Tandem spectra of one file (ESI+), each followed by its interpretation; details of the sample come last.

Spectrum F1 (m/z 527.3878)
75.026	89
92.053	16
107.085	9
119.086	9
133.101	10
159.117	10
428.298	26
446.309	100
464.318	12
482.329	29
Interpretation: Likely formula C29H51NO4S ([M+NH4]+, ion C29H55N2O4S+). Class: Steroids and steroid derivatives. Eluted at 5.7 min.
Peak assignments: 482.329 C27H48NO4S+ (loss of C2H7N) | 464.318 C27H46NO3S+ (loss of C2H9NO) | 446.309 C27H44NO2S+ (loss of C2H11NO2) | 428.298 C27H42NOS+ (loss of C2H13NO3) | 159.117 C12H15+ | 133.101 C10H13+ | 119.086 C9H11+ | 107.085 C8H11+ | 92.053 C3H10NS+ | 75.026 C3H7S+

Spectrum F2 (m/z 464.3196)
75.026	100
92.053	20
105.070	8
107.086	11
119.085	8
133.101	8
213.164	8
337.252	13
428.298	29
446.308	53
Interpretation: Tentatively CSCCNC(=O)CCC(C)C1CCC2C3C(O)CC4CC(O)CCC4(C)C3CC(O)C12C (C27H47NO4S, [M+H-H2O]+). Class: Steroids and steroid derivatives. Eluted at 5.7 min.
Possible structures for C27H47NO4S [M+H-H2O]+ (probability): CSCCNC(=O)CCC(C)C1CCC2C3C(O)CC4CC(O)CCC4(C)C3CC(O)C12C 59% | CSCCNC(=O)CCC(C)C1CCC2C3C(O)C(O)C4CC(O)CCC4(C)C3CCC12C 9% | other 32%
Peak assignments: 446.308 C27H44NO2S+ (loss of H2O) | 428.298 C27H42NOS+ (loss of 2 H2O) | 337.252 C24H33O+ | 213.164 C16H21+ | 133.101 C10H13+ | 119.085 C9H11+ | 107.086 C8H11+ | 105.070 C8H9+ | 92.053 C3H10NS+ | 75.026 C3H7S+

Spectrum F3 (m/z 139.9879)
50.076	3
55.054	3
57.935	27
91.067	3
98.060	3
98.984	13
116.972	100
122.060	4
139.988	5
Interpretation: Reads as inorganic or metal-containing ion. Eluted at 5.7 min.

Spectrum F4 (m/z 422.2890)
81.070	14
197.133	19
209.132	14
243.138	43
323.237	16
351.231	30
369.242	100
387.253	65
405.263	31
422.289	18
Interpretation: [M+NH4]+ of C24H36O5; a weak lead is 3a-7,12-diketo-cholanic-acid, CC(CCC(=O)O)C1CCC2C3C(=O)CC4CC(O)CCC4(C)C3CC(=O)C12C or something close to it. Class: Steroids and steroid derivatives. Eluted at 5.7 min.
Possible structures for C24H36O5 [M+NH4]+ (probability): 3a-7,12-diketo-cholanic-acid, CC(CCC(=O)O)C1CCC2C3C(=O)CC4CC(O)CCC4(C)C3CC(=O)C12C 47% | other 53%
Peak assignments: 422.289 C24H40NO5+ (precursor) | 405.263 C24H37O5+ (loss of NH3) | 387.253 C24H35O4+ (loss of H2O + NH3) | 369.242 C24H33O3+ (loss of 2 H2O + NH3) | 351.231 C24H31O2+ (loss of H9NO3) | 323.237 C23H31O+ (loss of CH9NO4) | 209.132 C16H17+ | 197.133 C15H17+ | 81.070 C6H9+

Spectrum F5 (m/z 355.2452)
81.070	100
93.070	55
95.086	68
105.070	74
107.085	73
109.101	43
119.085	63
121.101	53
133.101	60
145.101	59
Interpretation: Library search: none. Tentative formulas, best first: C24H35S+ 0.17; C18H36NaO5+ 0.13. Fragments with one fitting formula: 145.101 C11H13+, 133.101 C10H13+, 121.101 C9H13+, 119.085 C9H11+, 109.101 C8H13+, 107.085 C8H11+, 105.070 C8H9+, 95.086 C7H11+, 93.070 C7H9+, 81.070 C6H9+. Eluted at 5.8 min.

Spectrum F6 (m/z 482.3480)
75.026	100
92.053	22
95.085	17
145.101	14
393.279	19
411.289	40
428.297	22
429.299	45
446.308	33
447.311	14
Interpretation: Likely formula C27H44O6 ([M+NH4]+, ion C27H48NO6+). Class: Steroids and steroid derivatives. A better scan would help confirm this. Eluted at 5.8 min.
Peak assignments: 429.299 C27H41O4+ (loss of 2 H2O + NH3) | 411.289 C27H39O3+ (loss of H9NO3) | 393.279 C27H37O2+ (loss of H11NO4) | 145.101 C11H13+ | 95.085 C7H11+

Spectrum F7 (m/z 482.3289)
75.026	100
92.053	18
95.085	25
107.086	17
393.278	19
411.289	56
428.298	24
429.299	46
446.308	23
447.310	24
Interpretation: Likely formula C27H47NO4S ([M+H]+, ion C27H48NO4S+). Class: Steroids and steroid derivatives. A better scan would help confirm this. Eluted at 5.9 min.
Possible structures for C27H47NO4S [M+H]+ (probability): CSCCNC(=O)CCC(C)C1CCC2C3C(O)CC4CC(O)CCC4(C)C3CC(O)C12C 40% | CSCCNC(=O)CCC(C)C1CCC2C3C(O)C(O)C4CC(O)CCC4(C)C3CCC12C 12% | other 48%
Peak assignments: 446.308 C27H44NO2S+ (loss of 2 H2O) | 428.298 C27H42NOS+ (loss of 3 H2O) | 107.086 C8H11+ | 95.085 C7H11+ | 92.053 C3H10NS+ | 75.026 C3H7S+

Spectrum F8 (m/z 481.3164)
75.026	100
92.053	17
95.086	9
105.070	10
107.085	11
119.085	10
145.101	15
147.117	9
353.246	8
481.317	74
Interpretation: Tentative composition C27H46NO4S+. What was isolated is the M+1 isotope of that ion. Eluted at 5.9 min.

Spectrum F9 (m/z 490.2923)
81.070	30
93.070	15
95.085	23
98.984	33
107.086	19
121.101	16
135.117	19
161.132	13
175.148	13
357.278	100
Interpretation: Tentative composition C24H45NO7P+. Eluted at 5.9 min.
Peak assignments: 175.148 C13H19+ | 161.132 C12H17+ | 135.117 C10H15+ | 121.101 C9H13+ | 107.086 C8H11+ | 98.984 H4O4P+ | 95.085 C7H11+ | 93.070 C7H9+ | 81.070 C6H9+

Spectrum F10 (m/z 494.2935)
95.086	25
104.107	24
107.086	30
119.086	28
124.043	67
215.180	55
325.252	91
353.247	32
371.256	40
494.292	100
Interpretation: Likely formula C27H43NO5S ([M+H]+, ion C27H44NO5S+). Class: Steroids and steroid derivatives. Eluted at 5.9 min.
Possible structures for C27H43NO5S [M+H]+ (probability): CC(CCC(=O)NCCS(C)(=O)=O)C1CCC2C3CCC4CC(=O)CCC4(C)C3CC(=O)C12C (in silico) 12% | CC(CCC(=O)NCCS(C)(=O)=O)C1CCC2C3C(=O)CC4CC(=O)CCC4(C)C3CCC12C 8% | other 80%
Peak assignments: 494.292 C27H44NO5S+ (precursor) | 353.247 C24H33O2+ | 325.252 C23H33O+ | 215.180 C16H23+ | 124.043 C3H10NO2S+ | 119.086 C9H11+ | 107.086 C8H11+ | 104.107 C5H14NO+ | 95.086 C7H11+

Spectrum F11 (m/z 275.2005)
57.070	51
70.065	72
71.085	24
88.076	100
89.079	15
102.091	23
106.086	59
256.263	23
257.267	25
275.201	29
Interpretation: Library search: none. Formula: undetermined. Fragments with one fitting formula: 71.085 C5H11+, 70.065 C4H8N+, 57.070 C4H9+. Commonly read as 70.065 (proline immonium), though other structures fit. Eluted at 5.9 min.

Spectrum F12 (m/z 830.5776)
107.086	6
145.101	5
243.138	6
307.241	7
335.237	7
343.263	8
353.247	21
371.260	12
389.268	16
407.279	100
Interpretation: [2M+NH4]+ of C24H38O5; a weak lead is 3-Dehydrocholic acid, CC(CCC(=O)O)C1CCC2C3C(O)CC4CC(=O)CCC4(C)C3CC(O)C12C or something close to it. Class: Steroids and steroid derivatives. Another ion of the same compound would help confirm this. Eluted at 5.9 min.
Peak assignments: 407.279 C24H39O5+ | 389.268 C24H37O4+ | 371.260 C27H33N+• | 353.247 C24H33O2+ | 343.263 C23H35O2+ | 335.237 C24H31O+ | 307.241 C23H31+ | 243.138 C16H19O2+ | 145.101 C11H13+ | 107.086 C8H11+

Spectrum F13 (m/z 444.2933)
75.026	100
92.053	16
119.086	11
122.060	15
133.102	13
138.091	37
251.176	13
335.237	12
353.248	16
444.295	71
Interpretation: Tentatively CSCCNC(=O)CCC(C)C1CCC2C3C(=O)CC4CC(O)CCC4(C)C3CC(O)C12C (C27H45NO4S, [M+H-2H2O]+). Eluted at 6.0 min.
Peak assignments: 444.295 C27H42NO2S+ (precursor) | 353.248 C24H33O2+ (loss of C3H9NS) | 335.237 C24H31O+ | 138.091 C8H12NO+ | 133.102 C10H13+ | 122.060 C7H8NO+ | 119.086 C9H11+ | 92.053 C3H10NS+ | 75.026 C3H7S+

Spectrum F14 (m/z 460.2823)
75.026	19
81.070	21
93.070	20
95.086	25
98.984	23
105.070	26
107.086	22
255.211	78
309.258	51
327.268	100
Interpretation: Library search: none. Tentative formulas, best first: C23H43NO6P+ 0.37. Fragments with one fitting formula: 107.086 C8H11+, 105.070 C8H9+, 95.086 C7H11+, 93.070 C7H9+, 81.070 C6H9+. Eluted at 6.0 min.

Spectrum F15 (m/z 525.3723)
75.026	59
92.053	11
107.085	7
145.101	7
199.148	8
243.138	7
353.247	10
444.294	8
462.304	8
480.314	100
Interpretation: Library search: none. Tentative formulas, best first: C29H53N2O4S+ 0.70. Assuming C29H53N2O4S+: fragment formulas: 480.314 C27H46NO4S+, 462.304 C27H44NO3S+, 444.294 C27H42NO2S+, 353.247 C16H37N2O4S+, 243.138 C16H19O2+, 199.148 C15H19+, 145.101 C11H13+, 107.085 C8H11+, 92.053 C3H10NS+, 75.026 C3H7S+. Neutral losses: C2H7N to 480.314. Eluted at 6.0 min.

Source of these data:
Sample origin: Mus musculus
Instrument: Q Exactive
Extract: 70% methanol
Material: feces
Genotype: Baat knockout
Title: BAAT knockout mouse metabolome
Tags: Mouse, bile acid, BAAT
